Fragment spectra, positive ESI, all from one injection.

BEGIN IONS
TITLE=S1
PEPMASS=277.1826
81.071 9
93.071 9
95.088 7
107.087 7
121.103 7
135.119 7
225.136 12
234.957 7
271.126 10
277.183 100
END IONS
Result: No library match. Formula: undetermined. Low-mass fragments fit 107.087 C8H11+, 93.071 C7H9+, 81.071 C6H9+. Eluted at 5.3 min.

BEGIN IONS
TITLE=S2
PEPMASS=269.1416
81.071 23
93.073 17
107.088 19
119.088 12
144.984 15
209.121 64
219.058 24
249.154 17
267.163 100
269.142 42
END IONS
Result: Ion formula probably C14H21O5+. This scan alone may not settle the call. Some main peaks are unassigned, so the spectrum may be mixed. Eluted at 5.4 min.

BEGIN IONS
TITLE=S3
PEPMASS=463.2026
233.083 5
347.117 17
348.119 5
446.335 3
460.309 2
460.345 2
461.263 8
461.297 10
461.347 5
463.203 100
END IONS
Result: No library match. Formula: undetermined. Eluted at 5.3 min.

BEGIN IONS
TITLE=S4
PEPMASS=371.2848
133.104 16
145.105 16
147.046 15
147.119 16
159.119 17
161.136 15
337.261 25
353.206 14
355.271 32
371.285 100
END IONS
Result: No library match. Formula: undetermined. Eluted at 5.5 min.

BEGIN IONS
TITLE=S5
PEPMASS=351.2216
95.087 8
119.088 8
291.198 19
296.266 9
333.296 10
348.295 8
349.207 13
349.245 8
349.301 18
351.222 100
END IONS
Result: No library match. Formula: undetermined. Losses from the precursor: C2H4O2 to 291.198. Low-mass fragments fit 95.087 C7H11+. Eluted at 5.5 min.

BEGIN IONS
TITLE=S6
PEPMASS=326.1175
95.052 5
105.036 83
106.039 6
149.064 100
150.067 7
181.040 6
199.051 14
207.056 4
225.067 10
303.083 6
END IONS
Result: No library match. Tentative formulas, best first: C14H20N3O4S+ (87% of fragment height). Eluted at 6.0 min.

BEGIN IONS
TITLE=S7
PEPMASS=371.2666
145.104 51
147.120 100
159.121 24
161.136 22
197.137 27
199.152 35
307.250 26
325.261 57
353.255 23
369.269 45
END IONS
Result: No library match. Formula: undetermined. Losses from the precursor: H2O to 353.255, CH2O2 to 325.261, CH2O2 + H2O to 307.250. Eluted at 5.7 min.

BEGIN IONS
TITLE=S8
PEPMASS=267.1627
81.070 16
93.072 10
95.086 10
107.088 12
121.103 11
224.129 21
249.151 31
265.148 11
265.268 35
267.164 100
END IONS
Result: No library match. Formula: undetermined. Losses from the precursor: H2O to 249.151, C6H10O4 to 121.103. Low-mass fragments fit 121.103 C9H13+, 95.086 C7H11+. Eluted at 5.5 min.

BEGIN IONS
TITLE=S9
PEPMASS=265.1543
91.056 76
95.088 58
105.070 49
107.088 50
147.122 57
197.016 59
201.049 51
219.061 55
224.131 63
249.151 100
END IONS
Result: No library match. Formula: undetermined. Eluted at 5.4 min.

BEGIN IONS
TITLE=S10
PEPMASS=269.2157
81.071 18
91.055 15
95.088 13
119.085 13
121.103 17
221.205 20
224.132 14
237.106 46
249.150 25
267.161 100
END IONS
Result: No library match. Formula: undetermined. Eluted at 5.1 min.

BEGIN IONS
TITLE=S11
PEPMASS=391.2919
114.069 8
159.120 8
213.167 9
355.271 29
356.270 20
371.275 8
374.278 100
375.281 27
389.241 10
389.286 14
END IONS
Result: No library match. Formula: undetermined. Losses from the precursor: 2 H2O to 355.271. Eluted at 5.2 min.

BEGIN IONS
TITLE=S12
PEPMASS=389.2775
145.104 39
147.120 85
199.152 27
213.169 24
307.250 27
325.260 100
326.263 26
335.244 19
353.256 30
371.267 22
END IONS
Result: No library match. Formula: undetermined. Losses from the precursor: H2O to 371.267, 2 H2O to 353.256, 3 H2O to 335.244, CH2O2 + H2O to 325.260. Eluted at 5.7 min.

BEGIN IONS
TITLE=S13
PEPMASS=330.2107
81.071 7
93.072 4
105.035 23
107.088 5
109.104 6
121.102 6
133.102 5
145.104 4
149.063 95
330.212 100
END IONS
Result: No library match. Formula: undetermined. Low-mass fragments fit 121.102 C9H13+, 81.071 C6H9+. Eluted at 5.5 min.

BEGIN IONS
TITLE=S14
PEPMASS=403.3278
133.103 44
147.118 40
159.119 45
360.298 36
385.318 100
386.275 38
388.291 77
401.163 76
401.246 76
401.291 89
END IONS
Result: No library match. Formula: undetermined. Losses from the precursor: H2O to 385.318. Eluted at 5.1 min.

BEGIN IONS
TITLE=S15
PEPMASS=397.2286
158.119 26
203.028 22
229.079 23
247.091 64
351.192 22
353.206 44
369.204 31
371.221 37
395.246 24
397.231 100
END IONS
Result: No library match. Formula: undetermined. Low-mass fragments fit 158.119 C8H16NO2+. Eluted at 5.8 min.

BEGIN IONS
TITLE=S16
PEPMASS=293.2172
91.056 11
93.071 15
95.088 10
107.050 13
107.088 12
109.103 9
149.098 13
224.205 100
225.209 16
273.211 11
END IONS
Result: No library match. Formula: undetermined. Losses from the precursor: HF to 273.211. Low-mass fragments fit 93.071 C7H9+. Eluted at 5.4 min.

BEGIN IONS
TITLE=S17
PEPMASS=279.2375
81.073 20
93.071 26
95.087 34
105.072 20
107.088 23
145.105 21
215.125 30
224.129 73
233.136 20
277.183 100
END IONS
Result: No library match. Formula: undetermined. Eluted at 5.4 min.

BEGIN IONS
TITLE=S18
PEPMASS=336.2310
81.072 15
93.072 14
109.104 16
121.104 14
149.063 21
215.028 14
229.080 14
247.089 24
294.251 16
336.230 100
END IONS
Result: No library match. Formula: undetermined. Eluted at 5.8 min.

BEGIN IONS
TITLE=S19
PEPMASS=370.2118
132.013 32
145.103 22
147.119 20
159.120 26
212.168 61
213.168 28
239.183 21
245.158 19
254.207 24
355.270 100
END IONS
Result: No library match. Formula: undetermined. Eluted at 5.2 min.

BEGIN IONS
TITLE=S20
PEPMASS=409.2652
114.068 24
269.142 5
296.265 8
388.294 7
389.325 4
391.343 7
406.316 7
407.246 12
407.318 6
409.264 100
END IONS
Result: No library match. Formula: undetermined. Eluted at 5.4 min.

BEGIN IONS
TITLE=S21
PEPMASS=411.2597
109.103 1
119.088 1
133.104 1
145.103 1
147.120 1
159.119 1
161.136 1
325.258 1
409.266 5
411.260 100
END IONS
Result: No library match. Formula: undetermined. Losses from the precursor: C3H2O3 to 325.258. Eluted at 5.7 min.

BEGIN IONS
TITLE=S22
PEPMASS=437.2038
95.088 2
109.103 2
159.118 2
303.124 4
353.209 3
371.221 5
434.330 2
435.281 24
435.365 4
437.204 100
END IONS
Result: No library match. Formula: undetermined. Eluted at 5.8 min.

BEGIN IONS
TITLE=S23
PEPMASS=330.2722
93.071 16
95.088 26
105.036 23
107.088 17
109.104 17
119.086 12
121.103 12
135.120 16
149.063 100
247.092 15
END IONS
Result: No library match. Formula: undetermined. Low-mass fragments fit 93.071 C7H9+. Eluted at 5.9 min.

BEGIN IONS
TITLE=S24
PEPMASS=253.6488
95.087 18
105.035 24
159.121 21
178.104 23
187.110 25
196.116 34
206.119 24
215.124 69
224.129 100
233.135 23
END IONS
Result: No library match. Formula: undetermined. Eluted at 5.5 min.

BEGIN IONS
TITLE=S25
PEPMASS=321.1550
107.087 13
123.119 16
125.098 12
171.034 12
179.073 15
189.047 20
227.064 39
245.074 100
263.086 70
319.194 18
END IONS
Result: Likely metal adduct ion. Estimated probability 0.56. Eluted at 5.8 min.

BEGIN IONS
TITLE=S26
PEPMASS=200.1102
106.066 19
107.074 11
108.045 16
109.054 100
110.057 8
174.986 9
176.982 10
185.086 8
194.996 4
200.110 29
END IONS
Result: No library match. Tentative formulas, best first: C10H18NOS+ (58% of fragment height). Eluted at 5.1 min.

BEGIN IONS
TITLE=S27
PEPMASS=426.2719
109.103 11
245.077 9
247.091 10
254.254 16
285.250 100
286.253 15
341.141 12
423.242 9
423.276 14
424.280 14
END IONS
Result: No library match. Formula: undetermined. Losses from the precursor: C2H8NO4P to 285.250. Eluted at 5.8 min.

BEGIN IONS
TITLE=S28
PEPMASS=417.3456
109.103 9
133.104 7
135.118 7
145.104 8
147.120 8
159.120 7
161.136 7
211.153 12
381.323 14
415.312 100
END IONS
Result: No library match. Formula: undetermined. Losses from the precursor: 2 H2O to 381.323. Low-mass fragments fit 135.118 C10H15+, 109.103 C8H13+. Eluted at 5.6 min.

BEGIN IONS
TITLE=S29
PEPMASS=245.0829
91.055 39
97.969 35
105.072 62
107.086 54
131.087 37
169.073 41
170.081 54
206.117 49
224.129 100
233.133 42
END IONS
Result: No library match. Formula: undetermined. Low-mass fragments fit 107.086 C8H11+. Eluted at 5.2 min.

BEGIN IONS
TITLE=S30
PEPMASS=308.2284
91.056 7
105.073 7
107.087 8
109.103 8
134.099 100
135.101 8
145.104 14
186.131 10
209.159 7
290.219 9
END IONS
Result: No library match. Formula: undetermined. Low-mass fragments fit 107.087 C8H11+. Eluted at 5.6 min.

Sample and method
Organism: Homo sapiens
Mass spectrometer: impact
Clinical group: type 1 diabetes
Method: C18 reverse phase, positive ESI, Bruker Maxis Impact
Extract: methanol-water (1:1)
Material: feces
Title: SEED Grants - - Fecal
Tags: GNPS, SEED Grants, Metabolomics, Fecal
Accession: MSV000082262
